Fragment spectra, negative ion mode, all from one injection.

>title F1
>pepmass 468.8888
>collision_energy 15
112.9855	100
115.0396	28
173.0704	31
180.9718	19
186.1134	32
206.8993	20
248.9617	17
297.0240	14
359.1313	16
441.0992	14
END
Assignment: Likely inorganic or metal-containing ion. A better scan would help confirm this. Estimated probability 0.78. Eluted at 11.9 min.

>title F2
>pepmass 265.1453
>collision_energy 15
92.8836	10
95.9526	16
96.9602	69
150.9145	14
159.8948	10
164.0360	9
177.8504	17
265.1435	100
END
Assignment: Ion C12H25O4S-, likely [M-H]- of C12H26O4S; structure open. A better scan would help confirm this. Estimated probability 0.75. Eluted at 9.2 min.
Peaks:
  m/z 96.9602 HO4S- loss of C12H24
Possible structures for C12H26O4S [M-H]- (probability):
  Dodecyl sulfate, CCCCCCCCCCCCOS(=O)(=O)O, p=0.30
  2-ethyldecyl hydrogen sulfate, CCCCCCCCC(CC)COS(=O)(=O)O, p=0.03
  something else, p=0.67

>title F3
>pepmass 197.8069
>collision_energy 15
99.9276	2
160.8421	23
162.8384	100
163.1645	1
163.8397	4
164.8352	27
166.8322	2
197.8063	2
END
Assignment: Likely inorganic or metal-containing ion. Estimated probability 0.80. Eluted at 13.6 min.

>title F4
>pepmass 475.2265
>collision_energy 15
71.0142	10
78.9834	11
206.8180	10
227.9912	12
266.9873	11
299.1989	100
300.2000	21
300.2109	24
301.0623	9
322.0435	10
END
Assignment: No formula scored well. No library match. Eluted at 8.1 min.

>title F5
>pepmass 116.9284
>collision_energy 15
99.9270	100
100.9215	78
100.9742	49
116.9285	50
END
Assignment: Likely inorganic or metal-containing ion. A better scan would help confirm this. Estimated probability 0.78. Eluted at 10.8 min.

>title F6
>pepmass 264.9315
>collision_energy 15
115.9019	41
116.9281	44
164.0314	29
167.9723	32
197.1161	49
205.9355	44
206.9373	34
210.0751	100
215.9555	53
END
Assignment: Likely inorganic or metal-containing ion. A better scan would help confirm this. Estimated probability 0.77. Eluted at 12.5 min.

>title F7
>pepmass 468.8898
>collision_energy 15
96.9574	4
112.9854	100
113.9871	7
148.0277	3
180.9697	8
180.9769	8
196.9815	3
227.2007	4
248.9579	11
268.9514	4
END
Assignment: Likely inorganic or metal-containing ion. Estimated probability 0.80. Eluted at 13.4 min.

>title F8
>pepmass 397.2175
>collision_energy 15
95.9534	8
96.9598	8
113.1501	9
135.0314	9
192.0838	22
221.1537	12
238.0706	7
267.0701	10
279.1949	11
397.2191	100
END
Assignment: Candidate ion formulas, none certain: C20H33N2O4S-, score 0.09. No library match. Eluted at 7.7 min.

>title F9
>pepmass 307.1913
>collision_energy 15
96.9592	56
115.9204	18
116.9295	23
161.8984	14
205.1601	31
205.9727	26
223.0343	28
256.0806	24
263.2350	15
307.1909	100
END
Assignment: Best ion formula, uncertain: C18H27O4-. Some main peaks are unassigned, so the spectrum may be mixed. The spectrum may be mixed. Eluted at 9.4 min.

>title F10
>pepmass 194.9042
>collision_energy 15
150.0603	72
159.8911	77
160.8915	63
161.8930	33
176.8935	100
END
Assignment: Likely inorganic or metal-containing ion. A better scan would help confirm this. Estimated probability 0.78. The spectrum may be mixed. Eluted at 8.4 min.

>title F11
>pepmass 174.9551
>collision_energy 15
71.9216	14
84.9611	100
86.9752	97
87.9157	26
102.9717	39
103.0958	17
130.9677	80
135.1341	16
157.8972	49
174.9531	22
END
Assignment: Likely inorganic or metal-containing ion. A better scan would help confirm this. Estimated probability 0.78. Eluted at 13.4 min.

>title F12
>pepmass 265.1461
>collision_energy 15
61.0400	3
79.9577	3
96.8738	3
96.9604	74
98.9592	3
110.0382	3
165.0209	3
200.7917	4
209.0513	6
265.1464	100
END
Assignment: [M-H]- of C12H26O4S; probably Dodecyl sulfate, CCCCCCCCCCCCOS(=O)(=O)O or a near isomer. A better scan would help confirm this. Estimated probability 0.85. Eluted at 10.1 min.
Peaks:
  m/z 96.9604 HO4S- loss of C12H24
  m/z 265.1464 precursor
Possible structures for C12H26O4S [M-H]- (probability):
  Dodecyl sulfate, CCCCCCCCCCCCOS(=O)(=O)O, p=0.85
  something else, p=0.15

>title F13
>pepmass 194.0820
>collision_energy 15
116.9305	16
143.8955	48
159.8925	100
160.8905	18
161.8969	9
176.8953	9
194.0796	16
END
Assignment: The ion is C10H12NO3-. A better scan would help confirm this. Some main peaks are unassigned, so the spectrum may be mixed. Eluted at 8.0 min.

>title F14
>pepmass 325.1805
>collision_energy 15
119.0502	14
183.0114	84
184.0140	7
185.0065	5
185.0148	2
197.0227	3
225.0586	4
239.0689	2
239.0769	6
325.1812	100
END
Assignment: Probably not a sample metabolite as such: iron adduct ion, FeC12H33N2O4-. Estimated probability 0.54. Eluted at 7.9 min.

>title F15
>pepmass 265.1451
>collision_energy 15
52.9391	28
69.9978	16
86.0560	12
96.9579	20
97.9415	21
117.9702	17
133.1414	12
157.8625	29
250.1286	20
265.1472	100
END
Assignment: The ion is C15H21O4-. A better scan would help confirm this. Some main peaks are unassigned, so the spectrum may be mixed. Eluted at 8.7 min.

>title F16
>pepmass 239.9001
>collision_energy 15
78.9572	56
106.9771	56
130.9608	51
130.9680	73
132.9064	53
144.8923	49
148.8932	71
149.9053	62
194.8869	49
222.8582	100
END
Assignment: Likely inorganic or metal-containing ion. A better scan would help confirm this. Estimated probability 0.78. Eluted at 14.2 min.

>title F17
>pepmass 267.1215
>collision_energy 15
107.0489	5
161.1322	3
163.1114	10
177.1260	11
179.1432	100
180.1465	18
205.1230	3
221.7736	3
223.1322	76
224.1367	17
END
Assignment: Ion C14H19O5-, likely [M-H]- of C14H20O5; structure open. A better scan would help confirm this. Estimated probability 0.83. Eluted at 7.7 min.
Peaks:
  m/z 179.1432 C12H19O- loss of C2O4
  m/z 223.1322 C13H19O3- loss of CO2
Possible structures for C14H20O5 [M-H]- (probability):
  CCCCCc1oc(CCC(=O)O)c(C(=O)O)c1C, p=0.31
  2-(1-carboxyethyl)-4-methyl-5-pentylfuran-3-carboxylic acid, CCCCCc1oc(C(C)C(=O)O)c(C(=O)O)c1C, p=0.03
  something else, p=0.66

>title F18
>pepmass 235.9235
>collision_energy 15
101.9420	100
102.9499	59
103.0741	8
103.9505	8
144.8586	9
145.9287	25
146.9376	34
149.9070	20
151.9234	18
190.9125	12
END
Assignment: Likely inorganic or metal-containing ion. Estimated probability 0.80. Eluted at 13.9 min.

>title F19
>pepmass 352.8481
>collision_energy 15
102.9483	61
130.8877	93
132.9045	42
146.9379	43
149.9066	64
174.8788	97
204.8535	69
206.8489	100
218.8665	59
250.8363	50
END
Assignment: Likely inorganic or metal-containing ion. A better scan would help confirm this. Estimated probability 0.78. Eluted at 13.7 min.

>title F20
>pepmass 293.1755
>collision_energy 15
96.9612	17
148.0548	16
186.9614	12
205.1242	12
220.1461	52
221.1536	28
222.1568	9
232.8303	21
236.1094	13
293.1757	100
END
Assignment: The ion is C17H25O4-. Eluted at 7.7 min.

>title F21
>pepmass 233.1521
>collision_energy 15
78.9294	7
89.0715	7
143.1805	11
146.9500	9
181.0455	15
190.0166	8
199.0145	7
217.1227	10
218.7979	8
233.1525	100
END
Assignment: No formula scored well. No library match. Eluted at 8.6 min.

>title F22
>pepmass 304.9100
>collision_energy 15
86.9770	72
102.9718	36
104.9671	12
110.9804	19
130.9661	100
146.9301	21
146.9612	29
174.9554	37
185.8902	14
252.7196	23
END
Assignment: Likely inorganic or metal-containing ion. A better scan would help confirm this. Estimated probability 0.78. Eluted at 13.4 min.

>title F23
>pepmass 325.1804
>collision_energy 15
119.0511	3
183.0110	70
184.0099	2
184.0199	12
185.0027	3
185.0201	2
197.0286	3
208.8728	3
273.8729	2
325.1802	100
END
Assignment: Probably not a sample metabolite as such: iron adduct ion, FeC12H33N2O4-. Estimated probability 0.54. Eluted at 8.3 min.

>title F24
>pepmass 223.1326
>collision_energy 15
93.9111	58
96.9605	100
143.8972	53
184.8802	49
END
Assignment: The ion is C13H19O3-. A better scan would help confirm this. Some main peaks are unassigned, so the spectrum may be mixed. Eluted at 7.8 min.

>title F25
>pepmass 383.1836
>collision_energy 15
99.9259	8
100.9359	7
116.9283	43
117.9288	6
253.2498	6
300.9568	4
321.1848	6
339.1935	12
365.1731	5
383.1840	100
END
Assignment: Mass differences fit H2O to 365.1731, CO2 to 339.1935. No formula scored well. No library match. Eluted at 10.8 min.

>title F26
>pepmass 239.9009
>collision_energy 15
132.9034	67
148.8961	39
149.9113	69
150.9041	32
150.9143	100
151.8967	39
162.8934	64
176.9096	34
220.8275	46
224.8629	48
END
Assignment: Likely inorganic or metal-containing ion. A better scan would help confirm this. Estimated probability 0.78. Eluted at 13.8 min.

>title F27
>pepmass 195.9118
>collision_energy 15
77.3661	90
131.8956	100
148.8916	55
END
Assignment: Likely inorganic or metal-containing ion. A better scan would help confirm this. Estimated probability 0.78. Eluted at 14.1 min.

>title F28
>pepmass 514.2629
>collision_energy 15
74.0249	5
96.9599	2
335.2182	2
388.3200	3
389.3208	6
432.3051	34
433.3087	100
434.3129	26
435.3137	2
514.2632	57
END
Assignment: Best ion formula, uncertain: C26H42NO7S-. The selected precursor is its M+2 isotope peak. Eluted at 7.6 min.

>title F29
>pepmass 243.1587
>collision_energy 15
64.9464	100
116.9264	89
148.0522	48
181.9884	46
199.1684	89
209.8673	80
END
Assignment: Best ion formula, uncertain: C13H23O4-. A better scan would help confirm this. Some main peaks are unassigned, so the spectrum may be mixed. Eluted at 7.5 min.

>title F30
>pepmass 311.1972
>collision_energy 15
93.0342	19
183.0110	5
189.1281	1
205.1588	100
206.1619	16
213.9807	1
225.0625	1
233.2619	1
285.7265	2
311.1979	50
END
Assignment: Candidate ion formulas, none certain: C16H27N2O4-, score 0.45. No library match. Eluted at 9.3 min.

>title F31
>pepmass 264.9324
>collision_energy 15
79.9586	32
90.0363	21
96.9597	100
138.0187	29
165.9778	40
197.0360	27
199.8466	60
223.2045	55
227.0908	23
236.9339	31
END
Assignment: Likely inorganic or metal-containing ion. A better scan would help confirm this. Estimated probability 0.78. Eluted at 11.5 min.

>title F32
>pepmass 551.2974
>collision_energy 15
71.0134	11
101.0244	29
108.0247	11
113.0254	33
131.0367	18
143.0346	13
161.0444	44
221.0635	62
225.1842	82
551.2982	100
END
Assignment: No formula scored well. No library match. Eluted at 7.6 min.

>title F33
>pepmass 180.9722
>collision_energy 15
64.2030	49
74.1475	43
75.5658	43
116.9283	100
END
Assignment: Likely inorganic or metal-containing ion. A better scan would help confirm this. Estimated probability 0.78. Eluted at 12.6 min.

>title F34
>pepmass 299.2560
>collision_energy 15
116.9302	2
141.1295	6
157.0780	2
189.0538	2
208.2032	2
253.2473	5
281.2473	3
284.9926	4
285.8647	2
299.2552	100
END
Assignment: Mass differences fit H2O to 281.2473. No formula scored well. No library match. Eluted at 9.1 min.

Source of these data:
MS platform: Waters SYNAPT G2-S
